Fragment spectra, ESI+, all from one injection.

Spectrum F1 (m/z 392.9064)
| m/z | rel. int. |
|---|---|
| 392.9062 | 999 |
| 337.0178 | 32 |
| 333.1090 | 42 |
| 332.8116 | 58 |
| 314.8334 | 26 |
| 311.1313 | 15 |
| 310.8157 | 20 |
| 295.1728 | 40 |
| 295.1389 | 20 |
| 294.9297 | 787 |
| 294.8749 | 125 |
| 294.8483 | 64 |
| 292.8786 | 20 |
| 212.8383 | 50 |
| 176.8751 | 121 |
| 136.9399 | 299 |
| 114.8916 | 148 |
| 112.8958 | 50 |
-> Likely inorganic or metal-containing ion. tR 29 s.

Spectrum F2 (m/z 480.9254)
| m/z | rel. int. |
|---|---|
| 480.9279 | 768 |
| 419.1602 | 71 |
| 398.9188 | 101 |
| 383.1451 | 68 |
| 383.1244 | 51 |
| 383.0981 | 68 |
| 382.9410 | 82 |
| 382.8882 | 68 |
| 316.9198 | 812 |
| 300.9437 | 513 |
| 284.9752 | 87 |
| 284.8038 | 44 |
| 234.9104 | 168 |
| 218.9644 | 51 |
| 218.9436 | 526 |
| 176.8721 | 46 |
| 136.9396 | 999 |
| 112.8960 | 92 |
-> Likely inorganic or metal-containing ion. tR 29 s.

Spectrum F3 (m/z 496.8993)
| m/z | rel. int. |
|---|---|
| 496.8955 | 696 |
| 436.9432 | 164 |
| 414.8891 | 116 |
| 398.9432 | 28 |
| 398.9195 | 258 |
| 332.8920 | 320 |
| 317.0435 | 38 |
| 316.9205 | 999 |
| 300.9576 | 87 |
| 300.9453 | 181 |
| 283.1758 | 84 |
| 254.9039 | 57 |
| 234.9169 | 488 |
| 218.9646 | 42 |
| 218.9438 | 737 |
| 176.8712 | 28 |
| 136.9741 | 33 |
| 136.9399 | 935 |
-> Likely inorganic or metal-containing ion. tR 29 s.

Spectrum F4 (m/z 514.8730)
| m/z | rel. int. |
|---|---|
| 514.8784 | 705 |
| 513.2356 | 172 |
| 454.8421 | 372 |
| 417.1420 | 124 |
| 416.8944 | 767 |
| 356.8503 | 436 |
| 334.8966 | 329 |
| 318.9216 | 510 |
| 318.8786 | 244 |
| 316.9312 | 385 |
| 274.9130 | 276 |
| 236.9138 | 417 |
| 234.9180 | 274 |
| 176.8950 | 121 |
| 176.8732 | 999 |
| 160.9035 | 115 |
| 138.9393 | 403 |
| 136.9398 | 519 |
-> Likely inorganic or metal-containing ion. tR 29 s.

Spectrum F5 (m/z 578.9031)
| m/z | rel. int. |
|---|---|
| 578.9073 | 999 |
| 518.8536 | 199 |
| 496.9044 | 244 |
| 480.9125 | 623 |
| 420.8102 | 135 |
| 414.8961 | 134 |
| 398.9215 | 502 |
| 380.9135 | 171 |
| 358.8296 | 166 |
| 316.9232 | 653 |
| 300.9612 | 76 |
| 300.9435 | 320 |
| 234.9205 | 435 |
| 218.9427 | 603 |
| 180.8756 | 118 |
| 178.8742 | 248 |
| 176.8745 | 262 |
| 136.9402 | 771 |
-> Likely inorganic or metal-containing ion. tR 29 s.

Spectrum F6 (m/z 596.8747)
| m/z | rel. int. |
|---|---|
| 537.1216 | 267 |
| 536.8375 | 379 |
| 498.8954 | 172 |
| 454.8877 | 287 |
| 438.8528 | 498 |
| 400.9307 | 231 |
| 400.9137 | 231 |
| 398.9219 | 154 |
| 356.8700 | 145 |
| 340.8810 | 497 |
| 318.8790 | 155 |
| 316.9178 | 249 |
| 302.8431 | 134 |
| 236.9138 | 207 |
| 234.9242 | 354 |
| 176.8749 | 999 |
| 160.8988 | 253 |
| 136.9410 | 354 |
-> Likely inorganic or metal-containing ion. tR 29 s.

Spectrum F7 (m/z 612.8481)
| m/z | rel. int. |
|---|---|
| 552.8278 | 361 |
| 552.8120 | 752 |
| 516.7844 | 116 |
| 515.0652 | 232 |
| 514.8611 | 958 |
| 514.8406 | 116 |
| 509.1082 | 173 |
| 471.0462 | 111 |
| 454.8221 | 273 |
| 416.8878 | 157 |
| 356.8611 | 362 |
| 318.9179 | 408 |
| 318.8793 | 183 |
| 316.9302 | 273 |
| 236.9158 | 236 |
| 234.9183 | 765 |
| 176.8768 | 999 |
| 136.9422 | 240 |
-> Likely inorganic or metal-containing ion. tR 30 s.

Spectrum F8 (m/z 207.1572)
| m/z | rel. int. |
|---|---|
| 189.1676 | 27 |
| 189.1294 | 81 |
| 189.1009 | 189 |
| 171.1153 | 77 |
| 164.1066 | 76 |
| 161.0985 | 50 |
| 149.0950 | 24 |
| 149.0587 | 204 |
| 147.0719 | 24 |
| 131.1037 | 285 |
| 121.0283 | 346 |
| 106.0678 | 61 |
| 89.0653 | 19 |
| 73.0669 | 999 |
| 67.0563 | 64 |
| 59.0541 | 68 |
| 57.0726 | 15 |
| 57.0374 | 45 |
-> Composition C10H23O4+; not identified further. A better scan would help confirm this. Much of the strong signal is not assigned to this ion. tR 30 s.

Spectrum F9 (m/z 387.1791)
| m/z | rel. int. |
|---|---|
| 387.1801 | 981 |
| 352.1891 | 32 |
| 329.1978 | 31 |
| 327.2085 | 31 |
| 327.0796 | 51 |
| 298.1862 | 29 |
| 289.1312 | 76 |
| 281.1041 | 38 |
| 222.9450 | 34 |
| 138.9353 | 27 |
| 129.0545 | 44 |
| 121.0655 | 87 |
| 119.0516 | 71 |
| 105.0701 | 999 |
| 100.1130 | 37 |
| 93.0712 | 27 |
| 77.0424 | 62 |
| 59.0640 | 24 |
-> Likely formula C22H26O6 ([M+H]+, ion C22H27O6+). A better scan would help confirm this. tR 31 s.
Chance of each structure for C22H26O6 [M+H]+: Cc1ccc(C2OC3COC(c4ccc(C)cc4)OC3C(C(O)CO)O2)cc1 0.46; Cc1ccc(C2OCC(C3OC(c4ccc(C)cc4)OC3C(O)CO)O2)cc1 0.05; Cc1ccc(C2OCC(C(O)C(O)C3COC(c4ccc(C)cc4)O3)O2)cc1 0.03; not listed 0.46
Fragment ions: 105.0701 C8H9+; 121.0655 C8H9O+; 129.0545 C6H9O3+; 387.1801 C22H27O6+ (precursor)

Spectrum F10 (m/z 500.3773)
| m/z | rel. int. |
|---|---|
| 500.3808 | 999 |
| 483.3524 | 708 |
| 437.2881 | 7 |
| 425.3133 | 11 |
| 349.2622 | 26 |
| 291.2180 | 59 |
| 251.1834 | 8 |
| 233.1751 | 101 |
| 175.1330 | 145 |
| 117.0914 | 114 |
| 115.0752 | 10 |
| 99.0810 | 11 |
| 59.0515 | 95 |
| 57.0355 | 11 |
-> Tentatively PPG (8), CC(O)COC(C)COC(C)COC(C)COC(C)COC(C)COC(C)COC(C)CO or a related isomer (C24H50O9, [M+NH4]+). Class: Organooxygen compounds. tR 32 s.
Chance of each structure for C24H50O9 [M+NH4]+: PPG (8), CC(O)COC(C)COC(C)COC(C)COC(C)COC(C)COC(C)COC(C)CO 0.20; CC(O)COC(C)COC(C)COC(C)COCC(C)OCC(C)OCC(C)OCC(C)O 0.07; OCCCOCCCOCCCOCCCOCCCOCCCOCCCOCCCO 0.06; not listed 0.67
Fragment ions: 117.0914 C6H13O2+; 175.1330 C9H19O3+; 233.1751 C12H25O4+; 483.3524 C24H51O9+; 500.3808 C24H54NO9+ (precursor)

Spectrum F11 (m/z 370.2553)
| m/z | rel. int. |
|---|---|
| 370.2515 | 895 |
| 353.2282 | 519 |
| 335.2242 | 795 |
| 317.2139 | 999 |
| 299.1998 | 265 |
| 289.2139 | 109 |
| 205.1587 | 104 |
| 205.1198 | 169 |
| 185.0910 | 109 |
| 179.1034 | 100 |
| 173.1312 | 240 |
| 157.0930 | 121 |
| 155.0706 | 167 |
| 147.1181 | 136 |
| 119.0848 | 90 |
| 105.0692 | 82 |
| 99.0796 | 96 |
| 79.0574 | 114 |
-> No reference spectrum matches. Formula: undetermined. Fragments with one fitting formula: 155.0706 C8H11O3+, 119.0848 C9H11+, 105.0692 C8H9+. tR 33 s.

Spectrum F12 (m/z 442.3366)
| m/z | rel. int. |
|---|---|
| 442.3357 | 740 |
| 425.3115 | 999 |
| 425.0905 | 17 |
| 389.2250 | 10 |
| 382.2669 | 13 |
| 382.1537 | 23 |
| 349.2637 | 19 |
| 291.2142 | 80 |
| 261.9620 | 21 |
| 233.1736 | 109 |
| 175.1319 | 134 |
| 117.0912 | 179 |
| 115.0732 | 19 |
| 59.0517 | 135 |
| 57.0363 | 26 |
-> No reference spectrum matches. Formula: undetermined. Precursor loses NH3 to 425.3115. tR 34 s.

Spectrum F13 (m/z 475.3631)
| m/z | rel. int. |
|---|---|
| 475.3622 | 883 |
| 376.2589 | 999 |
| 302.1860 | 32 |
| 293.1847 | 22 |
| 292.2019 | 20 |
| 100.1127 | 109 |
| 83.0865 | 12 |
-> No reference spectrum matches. Ranked ion formulas (unconfirmed): C27H47N4O3+, score 0.52. If right, neutral C27H46N4O3, [M+H]+. Assuming C27H47N4O3+: assigned ions: 376.2589 C21H34N3O3+, 100.1127 C6H14N+. tR 34 s.

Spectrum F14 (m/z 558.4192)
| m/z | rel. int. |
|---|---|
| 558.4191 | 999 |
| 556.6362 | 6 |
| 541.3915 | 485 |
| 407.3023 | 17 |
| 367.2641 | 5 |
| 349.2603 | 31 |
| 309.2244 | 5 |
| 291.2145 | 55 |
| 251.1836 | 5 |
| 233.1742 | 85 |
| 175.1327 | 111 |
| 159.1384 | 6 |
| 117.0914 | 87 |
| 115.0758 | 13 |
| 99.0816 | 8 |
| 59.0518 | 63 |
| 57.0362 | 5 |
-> Best ion formula, uncertain: C27H60NO10+. This spectrum alone may not be enough to confirm it. tR 35 s.

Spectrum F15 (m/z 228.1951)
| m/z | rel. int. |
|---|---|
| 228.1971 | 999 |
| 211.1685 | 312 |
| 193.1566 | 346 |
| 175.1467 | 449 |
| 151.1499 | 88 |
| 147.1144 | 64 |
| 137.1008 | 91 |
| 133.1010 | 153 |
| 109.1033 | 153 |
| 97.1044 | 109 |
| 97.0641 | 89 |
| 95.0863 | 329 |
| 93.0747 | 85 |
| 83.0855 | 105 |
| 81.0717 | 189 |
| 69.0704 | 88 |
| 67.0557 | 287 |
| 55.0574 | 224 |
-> Likely formula C13H25NO2 ([M+H]+, ion C13H26NO2+). tR 36 s.

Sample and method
Source: Homo sapiens
Material: cultured liver cells
Strain: HepG2
Method: positive mode QTOF
Title: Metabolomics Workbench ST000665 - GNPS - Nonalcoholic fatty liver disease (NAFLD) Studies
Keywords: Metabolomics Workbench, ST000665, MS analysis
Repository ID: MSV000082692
